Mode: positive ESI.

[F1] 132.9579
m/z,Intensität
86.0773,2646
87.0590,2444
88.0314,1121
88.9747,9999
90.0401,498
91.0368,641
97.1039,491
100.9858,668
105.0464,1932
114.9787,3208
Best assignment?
Likely inorganic or metal-containing ion. A better scan would help confirm this. Estimated probability 0.69. Eluted at 367 s.

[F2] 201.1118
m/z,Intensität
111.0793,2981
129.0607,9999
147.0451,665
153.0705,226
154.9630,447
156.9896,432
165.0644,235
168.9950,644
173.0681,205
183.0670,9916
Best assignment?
Tentative composition C10H17O4+. A better scan would help confirm this. Some main peaks are unassigned, so the spectrum may be mixed. Eluted at 368 s.

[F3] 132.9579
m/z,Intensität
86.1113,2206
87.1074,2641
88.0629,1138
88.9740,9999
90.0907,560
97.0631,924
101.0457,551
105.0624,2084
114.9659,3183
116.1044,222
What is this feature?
Likely inorganic or metal-containing ion. A better scan would help confirm this. Estimated probability 0.62. Eluted at 368 s.

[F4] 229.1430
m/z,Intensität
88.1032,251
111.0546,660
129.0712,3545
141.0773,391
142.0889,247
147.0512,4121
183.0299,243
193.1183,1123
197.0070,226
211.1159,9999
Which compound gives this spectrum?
Ion formula C12H21O4+; adduct and structure open. A better scan would help confirm this. Some main peaks are unassigned, so the spectrum may be mixed. Eluted at 367 s.

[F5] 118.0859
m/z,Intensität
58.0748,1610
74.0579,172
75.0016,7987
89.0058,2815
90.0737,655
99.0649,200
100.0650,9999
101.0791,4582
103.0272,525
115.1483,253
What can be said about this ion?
Tentative composition C5H12NO2+. A better scan would help confirm this. Some main peaks are unassigned, so the spectrum may be mixed. Eluted at 370 s.

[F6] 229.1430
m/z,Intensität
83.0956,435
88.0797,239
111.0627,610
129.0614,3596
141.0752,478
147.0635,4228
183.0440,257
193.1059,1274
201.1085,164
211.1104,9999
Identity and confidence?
Ion formula C12H21O4+; adduct and structure open. A better scan would help confirm this. Some main peaks are unassigned, so the spectrum may be mixed. Eluted at 371 s.

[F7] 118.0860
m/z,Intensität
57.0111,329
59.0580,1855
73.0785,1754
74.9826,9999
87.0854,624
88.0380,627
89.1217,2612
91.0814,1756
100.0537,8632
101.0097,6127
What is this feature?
Tentative composition C5H12NO2+. A better scan would help confirm this. Some main peaks are unassigned, so the spectrum may be mixed. Eluted at 369 s.

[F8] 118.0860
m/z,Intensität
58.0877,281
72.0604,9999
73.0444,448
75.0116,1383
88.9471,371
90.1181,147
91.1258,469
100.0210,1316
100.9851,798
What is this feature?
Tentative composition C5H12NO2+. Some main peaks are unassigned, so the spectrum may be mixed. Eluted at 366 s.

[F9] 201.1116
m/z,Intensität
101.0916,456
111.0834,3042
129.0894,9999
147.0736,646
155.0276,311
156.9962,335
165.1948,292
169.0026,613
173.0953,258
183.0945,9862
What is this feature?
Tentative composition C10H17O4+. A better scan would help confirm this. Some main peaks are unassigned, so the spectrum may be mixed. Eluted at 369 s.

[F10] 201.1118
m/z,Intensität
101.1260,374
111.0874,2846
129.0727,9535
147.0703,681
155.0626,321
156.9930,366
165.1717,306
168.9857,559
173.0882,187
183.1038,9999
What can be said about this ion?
Tentative composition C10H17O4+. A better scan would help confirm this. Some main peaks are unassigned, so the spectrum may be mixed. Eluted at 367 s.

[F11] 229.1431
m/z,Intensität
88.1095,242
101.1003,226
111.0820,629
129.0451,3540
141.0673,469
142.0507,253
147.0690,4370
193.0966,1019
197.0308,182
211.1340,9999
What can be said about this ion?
Tentative composition C12H21O4+. A better scan would help confirm this. Estimated probability 0.83. Eluted at 368 s.
Peak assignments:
- 111.0820 C7H11O+
- 211.1340 C12H19O3+ (H2O lost)

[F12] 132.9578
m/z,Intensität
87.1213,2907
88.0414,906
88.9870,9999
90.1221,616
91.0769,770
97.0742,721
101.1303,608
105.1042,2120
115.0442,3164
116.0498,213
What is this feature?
Likely inorganic or metal-containing ion. A better scan would help confirm this. Estimated probability 0.66. Eluted at 371 s.

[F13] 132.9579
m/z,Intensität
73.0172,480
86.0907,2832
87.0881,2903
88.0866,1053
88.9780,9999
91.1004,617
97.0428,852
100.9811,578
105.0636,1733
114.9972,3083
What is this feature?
Likely inorganic or metal-containing ion. A better scan would help confirm this. Estimated probability 0.74. Eluted at 366 s.

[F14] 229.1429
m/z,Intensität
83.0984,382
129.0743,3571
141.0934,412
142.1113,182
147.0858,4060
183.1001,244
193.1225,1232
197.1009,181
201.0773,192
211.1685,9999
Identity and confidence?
Ion formula C12H21O4+; adduct and structure open. A better scan would help confirm this. Some main peaks are unassigned, so the spectrum may be mixed. Eluted at 369 s.

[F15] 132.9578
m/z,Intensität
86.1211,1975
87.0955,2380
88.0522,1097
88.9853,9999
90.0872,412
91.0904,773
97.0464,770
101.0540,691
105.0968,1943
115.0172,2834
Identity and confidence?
Likely inorganic or metal-containing ion. A better scan would help confirm this. Estimated probability 0.66. Eluted at 370 s.

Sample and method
Organism: Homo sapiens
MS platform: LTQ Orbitrap Velos (Thermo Scientific)
Material: maternal plasma
Study: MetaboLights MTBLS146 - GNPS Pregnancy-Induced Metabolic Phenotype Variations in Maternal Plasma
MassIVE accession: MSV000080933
